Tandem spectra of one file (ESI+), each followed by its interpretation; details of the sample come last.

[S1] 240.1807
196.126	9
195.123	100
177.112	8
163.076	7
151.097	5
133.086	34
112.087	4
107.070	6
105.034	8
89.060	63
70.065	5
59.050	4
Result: Likely 3,6,9,12-Tetraoxatetradecan-1-ol, CCOCCOCCOCCOCCO (C10H22O5, [M+NH4]+). Class: Organooxygen compounds. Retention time: 0.6 min.
Assigned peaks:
- 195.123 C8H19O5+
- 177.112 C8H17O4+
- 151.097 C6H15O4+
- 107.070 C4H11O3+
- 89.060 C4H9O2+
- 59.050 C3H7O+
Candidates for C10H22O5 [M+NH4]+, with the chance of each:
- 73% 3,6,9,12-Tetraoxatetradecan-1-ol, CCOCCOCCOCCOCCO
- 27% not listed

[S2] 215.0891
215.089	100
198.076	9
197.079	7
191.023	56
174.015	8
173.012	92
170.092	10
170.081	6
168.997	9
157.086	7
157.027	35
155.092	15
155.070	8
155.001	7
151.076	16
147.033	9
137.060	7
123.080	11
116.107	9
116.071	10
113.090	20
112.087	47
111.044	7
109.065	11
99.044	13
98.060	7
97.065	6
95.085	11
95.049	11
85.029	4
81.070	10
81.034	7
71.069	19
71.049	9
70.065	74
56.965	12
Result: Low-mass fragments fit 70.065 C4H8N+. Retention time: 0.5 min.

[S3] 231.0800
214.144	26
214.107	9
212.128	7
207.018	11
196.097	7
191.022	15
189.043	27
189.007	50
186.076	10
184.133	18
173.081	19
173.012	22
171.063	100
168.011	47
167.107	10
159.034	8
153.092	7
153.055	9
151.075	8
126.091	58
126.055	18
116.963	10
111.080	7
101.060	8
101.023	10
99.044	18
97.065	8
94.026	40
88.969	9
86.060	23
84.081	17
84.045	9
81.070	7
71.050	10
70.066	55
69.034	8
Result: Low-mass fragments fit 101.023 C4H5O3+, 86.060 C4H8NO+, 84.081 C5H10N+, 84.045 C4H6NO+, 81.070 C6H9+, 70.066 C4H8N+. Retention time: 0.5 min.

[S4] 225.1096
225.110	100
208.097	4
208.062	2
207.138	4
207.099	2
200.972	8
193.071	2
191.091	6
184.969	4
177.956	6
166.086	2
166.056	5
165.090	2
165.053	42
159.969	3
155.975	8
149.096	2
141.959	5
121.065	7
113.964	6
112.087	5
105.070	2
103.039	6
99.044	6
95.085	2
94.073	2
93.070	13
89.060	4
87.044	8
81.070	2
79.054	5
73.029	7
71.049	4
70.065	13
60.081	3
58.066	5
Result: Low-mass fragments fit 103.039 C4H7O3+, 89.060 C4H9O2+, 87.044 C4H7O2+, 73.029 C3H5O2+, 70.065 C4H8N+, 60.081 C3H10N+, 58.066 C3H8N+. Retention time: 0.5 min.

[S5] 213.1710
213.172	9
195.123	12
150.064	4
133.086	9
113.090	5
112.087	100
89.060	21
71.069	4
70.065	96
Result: Tentative composition C10H21N4O+. Retention time: 0.6 min.
Assigned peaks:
- 213.172 C10H21N4O+ precursor
- 112.087 C5H10N3+
- 70.065 C4H8N+

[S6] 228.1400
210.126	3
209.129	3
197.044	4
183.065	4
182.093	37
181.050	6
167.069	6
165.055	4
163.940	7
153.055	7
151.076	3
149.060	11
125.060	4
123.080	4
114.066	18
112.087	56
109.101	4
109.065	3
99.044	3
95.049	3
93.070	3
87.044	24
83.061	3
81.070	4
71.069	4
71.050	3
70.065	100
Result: Low-mass fragments fit 70.065 C4H8N+. Retention time: 0.5 min.

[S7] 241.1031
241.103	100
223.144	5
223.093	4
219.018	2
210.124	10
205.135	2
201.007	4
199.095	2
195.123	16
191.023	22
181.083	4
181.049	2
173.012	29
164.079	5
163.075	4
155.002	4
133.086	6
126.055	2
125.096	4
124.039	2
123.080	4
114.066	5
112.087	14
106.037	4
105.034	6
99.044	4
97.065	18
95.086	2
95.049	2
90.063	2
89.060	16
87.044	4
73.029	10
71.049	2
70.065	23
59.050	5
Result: Neutral losses: H2O to 223.093. Low-mass fragments fit 95.086 C7H11+, 89.060 C4H9O2+, 87.044 C4H7O2+, 73.029 C3H5O2+. Retention time: 0.5 min.

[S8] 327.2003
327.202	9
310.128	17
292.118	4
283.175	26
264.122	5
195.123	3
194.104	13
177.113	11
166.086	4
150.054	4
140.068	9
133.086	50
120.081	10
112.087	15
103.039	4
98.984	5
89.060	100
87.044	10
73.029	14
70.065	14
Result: Low-mass fragments fit 120.081 C8H10N+, 89.060 C4H9O2+, 87.044 C4H7O2+, 73.029 C3H5O2+, 70.065 C4H8N+. Retention time: 0.6 min.

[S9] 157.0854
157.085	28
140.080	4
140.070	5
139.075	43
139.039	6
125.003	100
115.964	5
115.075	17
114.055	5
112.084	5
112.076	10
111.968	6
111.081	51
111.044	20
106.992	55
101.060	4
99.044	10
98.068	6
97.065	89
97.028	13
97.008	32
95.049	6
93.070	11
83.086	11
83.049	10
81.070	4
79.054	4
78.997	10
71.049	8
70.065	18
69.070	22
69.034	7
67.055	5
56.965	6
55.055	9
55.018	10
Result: Neutral losses: H2O to 139.075, CH2O2 to 111.081, C2H6O to 111.044, C2H4O2 to 97.065. Low-mass fragments fit 114.055 C5H8NO2+, 93.070 C7H9+, 83.086 C6H11+, 69.070 C5H9+, 67.055 C5H7+, 55.055 C4H7+, 55.018 C3H3O+. Retention time: 0.5 min.

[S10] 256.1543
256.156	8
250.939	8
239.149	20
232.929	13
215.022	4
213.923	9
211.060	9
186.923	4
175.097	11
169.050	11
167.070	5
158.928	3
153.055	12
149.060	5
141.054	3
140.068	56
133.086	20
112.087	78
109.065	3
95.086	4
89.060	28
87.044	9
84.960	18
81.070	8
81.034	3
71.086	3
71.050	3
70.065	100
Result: Tentative composition C13H22NO4+. A better scan would help confirm this. Retention time: 0.6 min.
Assigned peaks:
- 256.156 C13H22NO4+ precursor
- 175.097 C8H15O4+
- 169.050 C8H9O4+
- 167.070 C9H11O3+
- 153.055 C8H9O3+
- 133.086 C6H13O3+
- 89.060 C4H9O2+
- 87.044 C4H7O2+
- 81.070 C6H9+
- 70.065 C4H8N+

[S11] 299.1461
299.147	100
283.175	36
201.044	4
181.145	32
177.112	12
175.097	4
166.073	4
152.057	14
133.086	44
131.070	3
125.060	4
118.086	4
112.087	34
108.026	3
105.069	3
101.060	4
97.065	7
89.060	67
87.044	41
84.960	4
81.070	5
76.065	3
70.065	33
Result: Low-mass fragments fit 118.086 C5H12NO2+, 89.060 C4H9O2+, 87.044 C4H7O2+, 81.070 C6H9+, 70.065 C4H8N+. Retention time: 0.6 min.

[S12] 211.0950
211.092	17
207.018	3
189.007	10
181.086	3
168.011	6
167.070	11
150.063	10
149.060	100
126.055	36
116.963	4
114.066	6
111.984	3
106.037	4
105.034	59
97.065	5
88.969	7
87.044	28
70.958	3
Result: Likely formula C11H14O4 ([M+H]+, ion C11H15O4+). Retention time: 0.5 min.
Assigned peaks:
- 167.070 C9H11O3+
- 149.060 C9H9O2+
- 105.034 C7H5O+
- 97.065 C6H9O+
- 87.044 C4H7O2+
Candidates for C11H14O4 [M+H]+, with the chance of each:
- 48% 2-(2-Hydroxyethoxy)ethyl benzoate, O=C(OCCOCCO)c1ccccc1
- 52% not listed

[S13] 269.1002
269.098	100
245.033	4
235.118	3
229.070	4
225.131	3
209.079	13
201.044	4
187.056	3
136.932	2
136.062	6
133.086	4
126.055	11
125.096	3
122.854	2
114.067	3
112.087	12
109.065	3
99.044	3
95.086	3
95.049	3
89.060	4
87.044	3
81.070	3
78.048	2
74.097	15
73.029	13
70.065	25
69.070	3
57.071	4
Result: Neutral losses: C2H4O2 to 209.079. Low-mass fragments fit 95.086 C7H11+, 89.060 C4H9O2+, 87.044 C4H7O2+, 81.070 C6H9+, 74.097 C4H12N+, 73.029 C3H5O2+, 70.065 C4H8N+, 69.070 C5H9+, 57.071 C4H9+. Retention time: 0.6 min.

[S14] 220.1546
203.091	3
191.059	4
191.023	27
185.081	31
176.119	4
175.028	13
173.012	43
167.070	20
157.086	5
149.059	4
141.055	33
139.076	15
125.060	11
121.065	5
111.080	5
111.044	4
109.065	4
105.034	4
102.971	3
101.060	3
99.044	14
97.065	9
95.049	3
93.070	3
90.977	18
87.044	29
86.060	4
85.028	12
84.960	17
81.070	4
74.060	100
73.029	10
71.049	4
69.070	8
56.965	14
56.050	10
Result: Ion formula C10H22NO4+; adduct and structure open. A better scan would help confirm this. Some main peaks are unassigned, so the spectrum may be mixed. Retention time: 0.5 min.

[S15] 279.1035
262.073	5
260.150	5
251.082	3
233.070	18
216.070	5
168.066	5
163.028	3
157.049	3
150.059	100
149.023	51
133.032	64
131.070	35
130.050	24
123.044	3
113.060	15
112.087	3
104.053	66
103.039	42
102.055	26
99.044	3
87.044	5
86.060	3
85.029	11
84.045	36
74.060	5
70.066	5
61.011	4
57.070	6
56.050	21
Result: Likely gamma-Glutamylmethionine, CSCCC(NC(=O)CCC(N)C(=O)O)C(=O)O (C10H18N2O5S, [M+H]+). Class: Carboxylic acids and derivatives. Retention time: 0.5 min.
Assigned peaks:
- 262.073 C10H16NO5S+
- 216.070 C9H14NO3S+
- 168.066 C8H10NO3+
- 150.059 C5H12NO2S+
- 149.023 C8H5O3+
- 133.032 C5H9O2S+
- 131.070 C6H11O3+
- 130.050 C5H8NO3+
- 113.060 C6H9O2+
- 104.053 C4H10NS+
- 103.039 C4H7O3+
- 102.055 C4H8NO2+
- 87.044 C4H7O2+
- 85.029 C4H5O2+
- 84.045 C4H6NO+
- 74.060 C3H8NO+
- 70.066 C4H8N+
- 61.011 C2H5S+
- 57.070 C4H9+
- 56.050 C3H6N+
Candidates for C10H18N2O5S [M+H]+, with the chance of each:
- 78% gamma-Glutamylmethionine, CSCCC(NC(=O)CCC(N)C(=O)O)C(=O)O
- 22% not listed

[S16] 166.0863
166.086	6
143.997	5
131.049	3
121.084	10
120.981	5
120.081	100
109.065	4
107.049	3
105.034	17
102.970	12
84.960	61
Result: Likely Phenylalanine, NC(Cc1ccccc1)C(=O)O (C9H11NO2, [M+H]+). Retention time: 0.5 min.
Assigned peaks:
- 166.086 C9H12NO2+ precursor
- 120.081 C8H10N+ phenylalanine immonium
- 105.034 C7H5O+
Candidates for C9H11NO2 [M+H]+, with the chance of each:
- 82% Phenylalanine, NC(Cc1ccccc1)C(=O)O
- 18% not listed

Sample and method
Organism or sample type: Homo sapiens
Acquired on: Q Exactive
Extract: ethanol-water (9:1)
Method: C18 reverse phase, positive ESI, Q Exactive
Time: day 6
Material: oral cavity swab
Accession: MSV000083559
